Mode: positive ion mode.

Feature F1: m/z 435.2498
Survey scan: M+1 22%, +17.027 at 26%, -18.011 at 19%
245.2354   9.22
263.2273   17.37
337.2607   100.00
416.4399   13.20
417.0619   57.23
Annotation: Ion formula probably C21H40O7P+. This scan alone may not settle the call. RT = 35.0 min Energy setting: 35.

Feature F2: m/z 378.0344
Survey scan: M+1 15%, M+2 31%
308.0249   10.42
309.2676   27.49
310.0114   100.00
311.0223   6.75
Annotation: Reads as inorganic or metal-containing ion. This scan alone may not settle the call. RT = 35.1 min Energy setting: 35.

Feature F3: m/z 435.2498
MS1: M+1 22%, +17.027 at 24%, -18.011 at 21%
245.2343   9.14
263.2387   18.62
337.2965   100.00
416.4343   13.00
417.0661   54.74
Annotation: Ion formula probably C21H40O7P+. This scan alone may not settle the call. Much of the strong signal is not assigned to this ion. RT = 35.1 min Energy setting: 35.

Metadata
Listed for the study as a whole: Jatropha curcas, blank sample
Mass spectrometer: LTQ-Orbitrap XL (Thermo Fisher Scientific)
Run details: dev stage: stage 1 (female flower-buds); tissue: fruit; isolate: KDRI2022_SE15_JC0001
Data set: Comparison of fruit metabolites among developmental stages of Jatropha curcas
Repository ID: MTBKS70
